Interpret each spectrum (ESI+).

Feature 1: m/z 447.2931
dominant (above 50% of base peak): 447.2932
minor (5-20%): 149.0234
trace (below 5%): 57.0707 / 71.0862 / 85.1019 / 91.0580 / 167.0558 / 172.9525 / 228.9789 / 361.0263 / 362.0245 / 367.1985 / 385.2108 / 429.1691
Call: Composition C21H44NaO8+; not identified further. This ion alone may not settle the call. It comes off at 20.5 min.

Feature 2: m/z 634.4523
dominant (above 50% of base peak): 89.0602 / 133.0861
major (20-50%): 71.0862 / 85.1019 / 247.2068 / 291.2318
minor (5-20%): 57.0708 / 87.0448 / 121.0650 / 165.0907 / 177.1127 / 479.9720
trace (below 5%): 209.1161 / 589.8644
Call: Tentatively Nonoxynol-9, CCCCCCCCCc1ccc(OCCOCCOCCOCCOCCOCCOCCOCCOCCO)cc1 (C33H60O10, [M+NH4]+). (p = 0.52). It comes off at 20.5 min.
Annotated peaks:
- 57.0708 C4H9+
- 71.0862 C5H11+
- 85.1019 C6H13+
- 87.0448 C4H7O2+
- 89.0602 C4H9O2+
- 121.0650 C8H9O+
- 133.0861 C6H13O3+
- 165.0907 C10H13O2+
- 177.1127 C8H17O4+
- 247.2068 C17H27O+
- 291.2318 C19H31O2+
Ranked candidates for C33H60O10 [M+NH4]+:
- Nonoxynol-9, CCCCCCCCCc1ccc(OCCOCCOCCOCCOCCOCCOCCOCCOCCO)cc1 52%
- CCCCCCC(C)(C)c1ccc(OCCOCCOCCOCCOCCOCCOCCOCCOCCO)cc1 8%
- CCC(C)CC(C)(CC)c1ccc(OCCOCCOCCOCCOCCOCCOCCOCCOCCO)cc1 6%
- CCC(C)CCC(CC)c1ccc(OCCOCCOCCOCCOCCOCCOCCOCCOCCO)cc1 6%
- other 28%

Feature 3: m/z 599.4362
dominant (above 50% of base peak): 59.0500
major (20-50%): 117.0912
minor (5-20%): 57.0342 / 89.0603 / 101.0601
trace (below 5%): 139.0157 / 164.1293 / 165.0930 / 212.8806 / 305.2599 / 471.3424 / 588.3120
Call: [M+H]+ of C30H62O11; a weak lead is CC(O)COC(C)COC(C)COC(C)COC(C)COCC(C)OCC(C)OCC(C)OCC(C)OCC(C)O or something close to it. (p = 0.52). It comes off at 20.5 min.
Annotated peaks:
- 57.0342 C3H5O+
- 59.0500 C3H7O+
- 89.0603 C4H9O2+
- 101.0601 C5H9O2+
- 117.0912 C6H13O2+
Ranked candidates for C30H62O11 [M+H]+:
- PPG (10), CC(O)COC(C)COC(C)COC(C)COC(C)COC(C)COC(C)COC(C)COC(C)COC(C)CO 30%
- CC(O)COC(C)COC(C)COC(C)COC(C)COCC(C)OCC(C)OCC(C)OCC(C)OCC(C)O 13%
- other 57%

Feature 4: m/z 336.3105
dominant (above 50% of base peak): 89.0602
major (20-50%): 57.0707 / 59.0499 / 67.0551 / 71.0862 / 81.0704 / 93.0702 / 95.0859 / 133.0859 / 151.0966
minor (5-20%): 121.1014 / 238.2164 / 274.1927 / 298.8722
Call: [M+NH4]+ of C18H38O4; a weak lead is Triethylene Glycol Monododecyl Ether, CCCCCCCCCCCCOCCOCCOCCO or something close to it. This scan alone may not settle the call. (p = 0.69). It comes off at 20.5 min.
Annotated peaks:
- 57.0707 C4H9+
- 59.0499 C3H7O+
- 67.0551 C5H7+
- 71.0862 C5H11+
- 81.0704 C6H9+
- 93.0702 C7H9+
- 95.0859 C7H11+
- 121.1014 C9H13+
- 151.0966 C6H15O4+
- 238.2164 C15H28NO+ (C3H14O3 lost)
Ranked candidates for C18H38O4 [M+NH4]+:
- Triethylene Glycol Monododecyl Ether, CCCCCCCCCCCCOCCOCCOCCO 35%
- other 65%

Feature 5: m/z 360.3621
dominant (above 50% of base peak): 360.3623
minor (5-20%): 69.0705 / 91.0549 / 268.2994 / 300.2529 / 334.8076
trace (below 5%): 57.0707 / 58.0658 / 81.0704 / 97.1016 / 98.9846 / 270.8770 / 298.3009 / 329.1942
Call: Composition C25H46N+; not identified further. It comes off at 20.6 min.

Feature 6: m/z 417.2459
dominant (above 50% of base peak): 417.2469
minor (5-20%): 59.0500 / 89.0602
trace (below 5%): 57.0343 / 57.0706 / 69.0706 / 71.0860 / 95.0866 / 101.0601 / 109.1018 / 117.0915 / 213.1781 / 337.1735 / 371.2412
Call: Neutral losses: CH2O2 to 371.2412. Small ions: 117.0915 C6H13O2+, 109.1018 C8H13+, 101.0601 C5H9O2+, 89.0602 C4H9O2+, 71.0860 C5H11+. Commonly read as 89.0602 (polyethylene glycol unit), though other structures fit. It comes off at 20.6 min.

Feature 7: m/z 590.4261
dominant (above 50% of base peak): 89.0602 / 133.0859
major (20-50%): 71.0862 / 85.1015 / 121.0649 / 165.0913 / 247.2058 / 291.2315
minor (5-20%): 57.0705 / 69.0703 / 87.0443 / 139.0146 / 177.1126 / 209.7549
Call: [M+NH4]+ of C31H56O9; a weak lead is CCCCCCCCCc1ccc(OCCOCCOCCOCCOCCOCCOCCOCCO)cc1 or something close to it. Class: Phenol ethers. (p = 0.53). It comes off at 20.6 min.
Annotated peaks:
- 57.0705 C4H9+
- 69.0703 C5H9+
- 71.0862 C5H11+
- 85.1015 C6H13+
- 87.0443 C4H7O2+
- 121.0649 C8H9O+
- 165.0913 C10H13O2+
- 247.2058 C17H27O+
Ranked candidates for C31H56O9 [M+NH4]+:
- CCCCCCCCCc1ccc(OCCOCCOCCOCCOCCOCCOCCOCCO)cc1 42%
- CCCCCCC(C)(C)c1ccc(OCCOCCOCCOCCOCCOCCOCCOCCO)cc1 7%
- CCC(C)CCC(CC)c1ccc(OCCOCCOCCOCCOCCOCCOCCOCCO)cc1 3%
- other 48%

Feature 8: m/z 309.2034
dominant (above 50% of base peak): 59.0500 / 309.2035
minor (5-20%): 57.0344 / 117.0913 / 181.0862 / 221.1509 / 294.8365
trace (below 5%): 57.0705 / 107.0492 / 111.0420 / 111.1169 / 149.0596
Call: Tentatively 2,2,4-Trimethyl-1,3-pentadienol diisobutyrate, CC(C)C(=O)OCC(C)(C)C(OC(=O)C(C)C)C(C)C (C16H30O4, [M+Na]+). (p = 0.52). It comes off at 20.6 min.
Annotated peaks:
- 57.0344 C3H5O+
- 59.0500 C3H7O+
- 111.0420 C4H8NaO2+
- 117.0913 C6H13O2+
- 221.1509 C12H22NaO2+ (C4H8O2 lost)
- 309.2035 precursor
Ranked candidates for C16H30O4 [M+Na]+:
- 2,2,4-Trimethyl-1,3-pentadienol diisobutyrate, CC(C)C(=O)OCC(C)(C)C(OC(=O)C(C)C)C(C)C 52%
- other 48%

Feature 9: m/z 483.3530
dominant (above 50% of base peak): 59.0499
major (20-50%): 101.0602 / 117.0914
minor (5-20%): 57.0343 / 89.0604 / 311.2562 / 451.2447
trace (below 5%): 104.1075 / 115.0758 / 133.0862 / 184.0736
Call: [M+H]+ of C24H50O9; probably PPG (8), CC(O)COC(C)COC(C)COC(C)COC(C)COC(C)COC(C)COC(C)CO or a near isomer. Class: Organooxygen compounds. (p = 0.79). It comes off at 20.6 min.
Annotated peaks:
- 57.0343 C3H5O+
- 59.0499 C3H7O+
- 89.0604 C4H9O2+
- 101.0602 C5H9O2+
- 115.0758 C6H11O2+
- 117.0914 C6H13O2+
- 133.0862 C6H13O3+
Ranked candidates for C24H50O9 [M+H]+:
- PPG (8), CC(O)COC(C)COC(C)COC(C)COC(C)COC(C)COC(C)COC(C)CO 21%
- CC(O)COC(C)COC(C)COC(C)COCC(C)OCC(C)OCC(C)OCC(C)O 13%
- other 66%

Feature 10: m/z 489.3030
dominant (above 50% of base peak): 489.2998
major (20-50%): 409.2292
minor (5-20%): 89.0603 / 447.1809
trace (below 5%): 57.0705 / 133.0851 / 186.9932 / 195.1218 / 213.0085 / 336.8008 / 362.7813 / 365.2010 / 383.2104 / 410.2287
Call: Small ions: 89.0603 C4H9O2+, 57.0705 C4H9+. Commonly read as 89.0603 (polyethylene glycol unit), though other structures fit. It comes off at 20.6 min.

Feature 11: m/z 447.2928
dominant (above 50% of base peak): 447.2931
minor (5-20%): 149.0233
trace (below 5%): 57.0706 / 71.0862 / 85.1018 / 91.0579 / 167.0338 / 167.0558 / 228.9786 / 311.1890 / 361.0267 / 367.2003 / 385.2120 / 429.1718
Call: Composition C21H44NaO8+; not identified further. This ion alone may not settle the call. It comes off at 20.6 min.

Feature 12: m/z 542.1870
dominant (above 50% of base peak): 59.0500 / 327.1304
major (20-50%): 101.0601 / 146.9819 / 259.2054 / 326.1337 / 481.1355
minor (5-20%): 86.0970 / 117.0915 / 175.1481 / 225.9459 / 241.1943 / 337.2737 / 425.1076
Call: Small ions: 117.0915 C6H13O2+, 101.0601 C5H9O2+, 86.0970 C5H12N+. It comes off at 20.6 min.

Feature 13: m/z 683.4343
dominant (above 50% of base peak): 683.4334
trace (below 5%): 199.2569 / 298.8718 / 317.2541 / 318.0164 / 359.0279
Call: Composition C35H64NaO11+; not identified further. This ion alone may not settle the call. It comes off at 20.6 min.

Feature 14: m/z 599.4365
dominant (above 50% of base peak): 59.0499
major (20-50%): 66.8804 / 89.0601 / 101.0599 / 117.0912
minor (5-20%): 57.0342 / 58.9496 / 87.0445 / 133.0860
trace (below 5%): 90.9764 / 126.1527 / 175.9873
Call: [M+H]+ of C30H62O11; a weak lead is CC(O)COC(C)COC(C)COC(C)COC(C)COCC(C)OCC(C)OCC(C)OCC(C)OCC(C)O or something close to it. Class: Organooxygen compounds. (p = 0.52). It comes off at 20.6 min.
Annotated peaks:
- 57.0342 C3H5O+
- 59.0499 C3H7O+
- 87.0445 C4H7O2+
- 89.0601 C4H9O2+
- 101.0599 C5H9O2+
- 117.0912 C6H13O2+
- 133.0860 C6H13O3+
Ranked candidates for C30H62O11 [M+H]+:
- PPG (10), CC(O)COC(C)COC(C)COC(C)COC(C)COC(C)COC(C)COC(C)COC(C)COC(C)CO 30%
- CC(O)COC(C)COC(C)COC(C)COC(C)COCC(C)OCC(C)OCC(C)OCC(C)OCC(C)O 13%
- other 57%

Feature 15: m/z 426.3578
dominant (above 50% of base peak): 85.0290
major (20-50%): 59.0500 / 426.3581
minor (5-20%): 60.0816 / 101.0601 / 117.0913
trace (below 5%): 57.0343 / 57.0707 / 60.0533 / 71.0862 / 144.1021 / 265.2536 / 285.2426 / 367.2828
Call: Composition C25H48NO4+; not identified further. Class: Fatty Acyls. (p = 1.00). It comes off at 20.7 min.
Annotated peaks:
- 59.0500 C3H7O+
- 60.0816 C3H10N+
- 85.0290 C4H5O2+
- 101.0601 C5H9O2+
- 117.0913 C6H13O2+
- 144.1021 C7H14NO2+
- 426.3581 precursor

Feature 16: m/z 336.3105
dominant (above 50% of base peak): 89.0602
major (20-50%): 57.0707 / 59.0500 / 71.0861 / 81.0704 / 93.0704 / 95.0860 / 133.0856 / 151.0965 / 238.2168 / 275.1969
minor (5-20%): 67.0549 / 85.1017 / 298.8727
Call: Tentative composition C18H42NO4+. (p = 0.81). It comes off at 20.7 min.
Annotated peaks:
- 57.0707 C4H9+
- 59.0500 C3H7O+
- 67.0549 C5H7+
- 71.0861 C5H11+
- 81.0704 C6H9+
- 85.1017 C6H13+
- 93.0704 C7H9+
- 95.0860 C7H11+
- 151.0965 C6H15O4+
- 238.2168 C15H28NO+ (C3H14O3 lost)

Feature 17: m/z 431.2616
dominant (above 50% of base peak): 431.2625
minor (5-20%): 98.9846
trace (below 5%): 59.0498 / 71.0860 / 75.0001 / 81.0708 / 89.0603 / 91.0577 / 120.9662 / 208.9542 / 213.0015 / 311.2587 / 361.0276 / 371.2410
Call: C20H40NaO8+; most likely C20H40O8 as [M+Na]+. No structure assigned. Class: Carboxylic acids and derivatives. This ion alone may not settle the call. (p = 0.89). It comes off at 20.7 min.
Annotated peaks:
- 59.0498 C3H7O+
- 71.0860 C5H11+
- 81.0708 C6H9+
- 89.0603 C4H9O2+
- 311.2587 C19H35O3+
- 431.2625 precursor

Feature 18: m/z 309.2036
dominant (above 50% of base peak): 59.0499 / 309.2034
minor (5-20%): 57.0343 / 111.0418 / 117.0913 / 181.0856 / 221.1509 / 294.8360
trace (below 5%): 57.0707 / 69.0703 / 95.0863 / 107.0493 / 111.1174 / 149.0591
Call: Tentatively 2,2,4-Trimethyl-1,3-pentadienol diisobutyrate, CC(C)C(=O)OCC(C)(C)C(OC(=O)C(C)C)C(C)C (C16H30O4, [M+Na]+). (p = 0.52). It comes off at 20.7 min.
Annotated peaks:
- 57.0343 C3H5O+
- 59.0499 C3H7O+
- 107.0493 C7H7O+
- 111.0418 C4H8NaO2+
- 111.1174 C8H15+
- 117.0913 C6H13O2+
- 309.2034 precursor
Ranked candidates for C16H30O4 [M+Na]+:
- 2,2,4-Trimethyl-1,3-pentadienol diisobutyrate, CC(C)C(=O)OCC(C)(C)C(OC(=O)C(C)C)C(C)C 52%
- other 48%

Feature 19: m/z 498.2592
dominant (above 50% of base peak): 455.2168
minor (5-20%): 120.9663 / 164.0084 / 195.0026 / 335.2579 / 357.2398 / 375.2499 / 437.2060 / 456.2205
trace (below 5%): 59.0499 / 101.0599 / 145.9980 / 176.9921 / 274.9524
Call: Composition C23H42NNaO7P+; not identified further. It comes off at 20.7 min.

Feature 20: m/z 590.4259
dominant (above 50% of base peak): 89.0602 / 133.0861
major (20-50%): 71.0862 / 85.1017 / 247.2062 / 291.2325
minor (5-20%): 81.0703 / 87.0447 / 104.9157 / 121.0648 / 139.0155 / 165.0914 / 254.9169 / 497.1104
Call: [M+NH4]+ of C31H56O9; a weak lead is CCCCCCCCCc1ccc(OCCOCCOCCOCCOCCOCCOCCOCCO)cc1 or something close to it. Class: Phenol ethers. (p = 0.53). It comes off at 20.7 min.
Annotated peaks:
- 71.0862 C5H11+
- 81.0703 C6H9+
- 85.1017 C6H13+
- 87.0447 C4H7O2+
- 121.0648 C8H9O+
- 165.0914 C10H13O2+
- 247.2062 C17H27O+
- 291.2325 C19H31O2+
Ranked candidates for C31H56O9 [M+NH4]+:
- CCCCCCCCCc1ccc(OCCOCCOCCOCCOCCOCCOCCOCCO)cc1 42%
- CCCCCCC(C)(C)c1ccc(OCCOCCOCCOCCOCCOCCOCCOCCO)cc1 7%
- CCC(C)CCC(CC)c1ccc(OCCOCCOCCOCCOCCOCCOCCOCCO)cc1 3%
- other 48%

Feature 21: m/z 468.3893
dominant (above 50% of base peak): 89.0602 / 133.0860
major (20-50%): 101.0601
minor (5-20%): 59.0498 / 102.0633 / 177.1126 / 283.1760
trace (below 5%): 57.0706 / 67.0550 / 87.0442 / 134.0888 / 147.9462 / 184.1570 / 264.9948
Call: C24H54NO7+; most likely C24H50O7 as [M+NH4]+. No structure assigned. (p = 0.73). It comes off at 20.7 min.
Annotated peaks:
- 57.0706 C4H9+
- 59.0498 C3H7O+
- 87.0442 C4H7O2+
- 101.0601 C5H9O2+
- 283.1760 C12H27O7+
Ranked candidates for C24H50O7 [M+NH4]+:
- Hexaethylene glycol monododecyl ether, CCCCCCCCCCCCOCCOCCOCCOCCOCCOCCO 52%
- other 48%

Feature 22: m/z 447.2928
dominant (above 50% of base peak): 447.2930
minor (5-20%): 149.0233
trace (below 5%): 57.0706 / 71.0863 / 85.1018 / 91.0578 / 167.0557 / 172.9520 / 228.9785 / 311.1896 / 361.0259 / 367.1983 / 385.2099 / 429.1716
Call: Composition C21H44NaO8+; not identified further. This ion alone may not settle the call. It comes off at 20.7 min.

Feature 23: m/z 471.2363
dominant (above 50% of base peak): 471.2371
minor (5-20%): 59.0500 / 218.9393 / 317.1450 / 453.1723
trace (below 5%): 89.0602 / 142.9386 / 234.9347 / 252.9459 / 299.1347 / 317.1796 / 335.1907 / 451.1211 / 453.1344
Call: Small ions: 89.0602 C4H9O2+. Commonly read as 89.0602 (polyethylene glycol unit), though other structures fit. It comes off at 20.7 min.

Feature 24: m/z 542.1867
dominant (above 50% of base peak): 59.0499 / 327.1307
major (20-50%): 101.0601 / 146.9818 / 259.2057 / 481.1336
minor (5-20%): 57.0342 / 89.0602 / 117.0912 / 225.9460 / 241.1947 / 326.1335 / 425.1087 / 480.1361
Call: Small ions: 117.0912 C6H13O2+, 101.0601 C5H9O2+, 89.0602 C4H9O2+. It comes off at 20.7 min.

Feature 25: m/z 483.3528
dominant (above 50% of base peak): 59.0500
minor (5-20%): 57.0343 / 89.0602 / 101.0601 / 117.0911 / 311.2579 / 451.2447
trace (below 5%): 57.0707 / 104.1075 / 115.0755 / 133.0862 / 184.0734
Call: Tentatively PPG (8), CC(O)COC(C)COC(C)COC(C)COC(C)COC(C)COC(C)COC(C)CO (C24H50O9, [M+H]+). Class: Organooxygen compounds. (p = 0.57). It comes off at 20.7 min.
Annotated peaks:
- 57.0343 C3H5O+
- 59.0500 C3H7O+
- 89.0602 C4H9O2+
- 101.0601 C5H9O2+
- 115.0755 C6H11O2+
- 117.0911 C6H13O2+
Ranked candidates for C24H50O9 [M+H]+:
- PPG (8), CC(O)COC(C)COC(C)COC(C)COC(C)COC(C)COC(C)COC(C)CO 57%
- other 43%

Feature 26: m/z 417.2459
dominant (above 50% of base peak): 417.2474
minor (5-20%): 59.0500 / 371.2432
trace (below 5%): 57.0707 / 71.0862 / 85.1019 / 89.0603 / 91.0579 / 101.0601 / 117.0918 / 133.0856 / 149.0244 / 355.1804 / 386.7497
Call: Small ions: 117.0918 C6H13O2+, 101.0601 C5H9O2+, 89.0603 C4H9O2+, 85.1019 C6H13+, 71.0862 C5H11+. Commonly read as 89.0603 (polyethylene glycol unit), though other structures fit. It comes off at 20.7 min.

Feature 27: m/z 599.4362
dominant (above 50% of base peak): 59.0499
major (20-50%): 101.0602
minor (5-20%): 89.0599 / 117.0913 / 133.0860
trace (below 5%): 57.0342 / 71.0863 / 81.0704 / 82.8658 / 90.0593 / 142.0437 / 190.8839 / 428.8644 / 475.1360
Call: [M+H]+ of C30H62O11; a weak lead is CC(O)COC(C)COC(C)COC(C)COC(C)COCC(C)OCC(C)OCC(C)OCC(C)OCC(C)O or something close to it. Class: Organooxygen compounds. (p = 0.52). It comes off at 20.8 min.
Annotated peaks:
- 57.0342 C3H5O+
- 59.0499 C3H7O+
- 89.0599 C4H9O2+
- 101.0602 C5H9O2+
- 117.0913 C6H13O2+
- 133.0860 C6H13O3+
Ranked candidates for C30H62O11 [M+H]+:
- PPG (10), CC(O)COC(C)COC(C)COC(C)COC(C)COC(C)COC(C)COC(C)COC(C)COC(C)CO 30%
- CC(O)COC(C)COC(C)COC(C)COC(C)COCC(C)OCC(C)OCC(C)OCC(C)OCC(C)O 13%
- other 57%

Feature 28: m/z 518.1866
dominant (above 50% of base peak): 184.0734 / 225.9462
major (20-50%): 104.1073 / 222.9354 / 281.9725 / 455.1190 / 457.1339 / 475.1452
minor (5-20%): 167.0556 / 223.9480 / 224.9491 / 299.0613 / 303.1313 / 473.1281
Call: Small ions: 104.1073 C5H14NO+. Commonly read as 104.1073 (choline), though other structures fit. It comes off at 20.8 min.

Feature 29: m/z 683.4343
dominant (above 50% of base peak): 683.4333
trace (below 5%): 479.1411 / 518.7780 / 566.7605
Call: Composition C35H64NaO11+; not identified further. This ion alone may not settle the call. It comes off at 20.8 min.

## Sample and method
Source: Bathymodiolus gladius
Instrument: Q Exactive
Preparation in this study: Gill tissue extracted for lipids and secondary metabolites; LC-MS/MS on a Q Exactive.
Run details: material: gill tissue
Study: Bathymodiolus comp
